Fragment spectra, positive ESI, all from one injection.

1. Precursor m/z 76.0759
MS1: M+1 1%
(59.073) 1000
(58.066) 943 <C3H8N+ (loss of H2O)>
(76.076) 491 <C3H10NO+ (precursor)>
Annotation: Best structure, with high confidence: Trimethylamine N-oxide, C[N+](C)(C)[O-] (C3H9NO, [M+H]+). Class: Organonitrogen compounds. Observed at 5.7 min. CE 30.
Structure candidates for C3H9NO [M+H]+, most likely first: Trimethylamine N-oxide, C[N+](C)(C)[O-]: 0.90 | other: 0.10

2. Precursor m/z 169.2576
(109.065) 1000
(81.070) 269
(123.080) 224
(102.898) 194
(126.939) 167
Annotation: Unknown. Observed at 5.7 min. CE 30.

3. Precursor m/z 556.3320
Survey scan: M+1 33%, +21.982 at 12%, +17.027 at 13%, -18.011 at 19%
(502.300) 1000 <C29H44NO4S+ (loss of 3 H2O)>
(377.285) 328 <C27H37O+ (loss of C2H13NO6S)>
(267.211) 246 <C20H27+>
(349.290) 158 <C26H37+>
(520.311) 93 <C29H46NO5S+ (loss of 2 H2O)>
(159.117) 90 <C12H15+>
(253.195) 84 <C19H25+>
(279.212) 75 <C21H27+>
(321.259) 72
(145.102) 71 <C11H13+>
(251.181) 66 <C19H23+>
(95.086) 65 <C7H11+>
(213.164) 55 <C16H21+>
(126.022) 54 <C2H8NO3S+>
(239.180) 46 <C18H23+>
(199.149) 44 <C15H19+>
(227.180) 43 <C17H23+>
(157.102) 41 <C12H13+>
(107.086) 39
(173.134) 39
(171.117) 38
(359.275) 37
(211.149) 36
(109.101) 36
(225.165) 36
(185.133) 35
(223.149) 34
(161.133) 34
(197.133) 32
(81.070) 31
(121.101) 31
Annotation: Ion C29H50NO7S+, likely [M+H]+ of C29H49NO7S; structure open. Class: Steroids and steroid derivatives. Observed at 5.7 min. CE 30.

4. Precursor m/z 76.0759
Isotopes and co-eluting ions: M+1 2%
(59.073) 1000
(58.066) 992 <C3H8N+ (loss of H2O)>
(76.076) 498 <C3H10NO+ (precursor)>
Annotation: Likely Trimethylamine N-oxide, C[N+](C)(C)[O-] (C3H9NO, [M+H]+). Class: Organonitrogen compounds. Observed at 5.7 min. CE 30.
Structure candidates for C3H9NO [M+H]+, most likely first: Trimethylamine N-oxide, C[N+](C)(C)[O-]: 0.90 | other: 0.10

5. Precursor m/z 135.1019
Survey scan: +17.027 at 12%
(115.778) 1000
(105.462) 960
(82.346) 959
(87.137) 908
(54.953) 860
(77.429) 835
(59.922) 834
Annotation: Best ion formula, uncertain: C6H15O3+. A better scan would help confirm this. Much of the strong signal is not assigned to this ion. Observed at 5.8 min. CE 30.

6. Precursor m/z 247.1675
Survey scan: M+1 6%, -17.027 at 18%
(124.087) 1000 <C6H10N3+ (loss of C6H9N3)>
(188.071) 94
(144.028) 73
(60.081) 38
(172.023) 35
(148.087) 33
(247.168) 32 <C12H19N6+ (precursor)>
Annotation: Best ion formula, uncertain: C12H19N6+. Observed at 5.8 min. CE 30.

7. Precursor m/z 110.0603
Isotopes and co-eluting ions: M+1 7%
(110.060) 1000 <C6H8NO+ (precursor)>
(82.065) 36 <C5H8N+ (loss of CO)>
(67.042) 14
(80.050) 7 <C5H6N+ (loss of CH2O)>
Annotation: Ion C6H8NO+, likely [M+H]+ of C6H7NO; structure open. Observed at 5.8 min. CE 30.
Structure candidates for C6H7NO [M+H]+, most likely first: Cn1cccc1C=O: 0.25 | 3-Hydroxy-2-methylpyridine, Cc1ncccc1O: 0.10 | 6-Methyl-3-hydroxypyridine, Cc1ccc(O)cn1: 0.03 | other: 0.62

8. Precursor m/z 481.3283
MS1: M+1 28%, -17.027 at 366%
(335.238) 1000 <C24H31O+ (loss of C2H14N2O5)>
(446.291) 999 <C26H40NO5+ (loss of H2O + NH3)>
(428.281) 619 <C26H38NO4+ (loss of 2 H2O + NH3)>
(410.270) 412 <C26H36NO3+ (loss of H9NO3)>
(464.302) 391 <C26H42NO6+ (loss of NH3)>
(317.227) 266 <C24H29+ (loss of C2H16N2O6)>
(353.248) 236 <C24H33O2+ (loss of C2H12N2O4)>
(445.319) 216
(227.143) 164 <C16H19O+>
(253.160) 163 <C18H21O+>
(446.223) 55
(76.040) 53 <C2H6NO2+>
(235.149) 53 <C18H19+>
(335.281) 53 <C18H39O5+ (loss of C8H6N2O)>
(106.050) 44 <C3H8NO3+>
(340.273) 41
(199.149) 40
(126.023) 38
(177.055) 38
(209.133) 34
(175.112) 34
Annotation: Tentatively 7-oxo-glycodeoxycholate, CC(CCC(=O)NCC(=O)O)C1CCC2C3C(=O)CC4CC(O)CCC4(C)C3CC(O)C12C (C26H41NO6, [M+NH4]+). Class: Steroids and steroid derivatives. Observed at 5.8 min. CE 30.
Structure candidates for C26H41NO6 [M+NH4]+, most likely first: 7-oxo-glycodeoxycholate, CC(CCC(=O)NCC(=O)O)C1CCC2C3C(=O)CC4CC(O)CCC4(C)C3CC(O)C12C: 0.60 | other: 0.40

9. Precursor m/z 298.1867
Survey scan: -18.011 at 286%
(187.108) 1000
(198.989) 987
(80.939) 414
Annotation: Best ion formula, uncertain: C12H28NO7+. A better scan would help confirm this. Much of the strong signal is not assigned to this ion. Observed at 5.8 min. CE 30.

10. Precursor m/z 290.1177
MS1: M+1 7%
(142.032) 1000 <C6H8NOS+ (loss of C5H12N2O3)>
(245.059) 799
(152.071) 356 <C8H10NO2+ (loss of C3H10N2O2S)>
(170.028) 307 <C7H8NO2S+ (loss of C4H12N2O2)>
(272.129) 244
Annotation: Best ion formula, uncertain: C11H20N3O4S+. Observed at 5.8 min. CE 30.

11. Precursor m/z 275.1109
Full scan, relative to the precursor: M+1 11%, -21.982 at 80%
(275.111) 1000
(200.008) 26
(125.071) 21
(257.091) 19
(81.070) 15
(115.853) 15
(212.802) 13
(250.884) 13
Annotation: Ion formula C10H20NaO7+; adduct and structure open. This ion alone may not settle the call. Observed at 5.8 min. CE 30.

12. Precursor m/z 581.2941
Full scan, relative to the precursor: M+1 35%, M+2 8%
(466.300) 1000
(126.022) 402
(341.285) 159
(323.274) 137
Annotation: Ion formula C26H49N2O8S2+; adduct and structure open. Observed at 5.8 min. CE 30.

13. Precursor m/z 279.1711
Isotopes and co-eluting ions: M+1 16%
(120.081) 1000 <C8H10N+ (loss of C7H13NO3)>
(279.171) 97 <C15H23N2O3+ (precursor)>
(86.097) 38
(132.102) 35
Annotation: [M+H]+ of C15H22N2O3; a weak lead is H-Phe-Leu-OH, CC(C)CC(NC(=O)C(N)Cc1ccccc1)C(=O)O or something close to it. Class: Carboxylic acids and derivatives. Observed at 5.8 min. CE 30.

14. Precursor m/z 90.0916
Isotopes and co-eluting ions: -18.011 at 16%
(72.081) 1000 <C4H10N+ (loss of H2O)>
(90.092) 531 <C4H12NO+ (precursor)>
(70.066) 64
Annotation: Likely Dimethylethanolamine, CN(C)CCO (C4H11NO, [M+H]+). Class: Organonitrogen compounds. Observed at 5.8 min. CE 30.
Structure candidates for C4H11NO [M+H]+, most likely first: Dimethylethanolamine, CN(C)CCO: 0.77 | other: 0.23

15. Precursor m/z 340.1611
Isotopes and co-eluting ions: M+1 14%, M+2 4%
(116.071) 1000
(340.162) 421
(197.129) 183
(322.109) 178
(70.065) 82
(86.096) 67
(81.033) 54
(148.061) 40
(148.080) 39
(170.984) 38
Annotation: By mass alone: 116.071 C5H10NO2+, 86.096 C5H12N+, 81.033 C5H5O+, 70.065 C4H8N+. Formula candidates: C13H26NO9+ (score 0.83, explains 61%). Observed at 5.8 min. CE 30.

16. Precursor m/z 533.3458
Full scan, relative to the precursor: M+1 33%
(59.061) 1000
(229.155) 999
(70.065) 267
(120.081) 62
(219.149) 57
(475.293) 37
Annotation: Formula candidates: C23H49F3N4O4P+ (score 0.82, explains 92%); C27H45N6O5+ (score 0.10, explains 89%); C26H49N2O9+ (score 0.09, explains 87%). Top candidate: [M+H]+ of C23H48F3N4O4P. Assuming C23H49F3N4O4P+: main product ions: 219.149 C13H19N2O+, 120.081 C8H10N+, 70.065 C4H8N+, 59.061 C2H7N2+. Observed at 5.8 min. CE 30.

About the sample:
Species: Homo sapiens
MS platform: Thermo Q Exactive Plus Orbitrap
Material: jejunum lumen supernatant
Time: time point 15
Method: HILIC, positive mode
Sample metadata: factor: Time point 15
Dataset: Metabolomics Analysis of Time-Series Gastrointestinal Lumen Samples
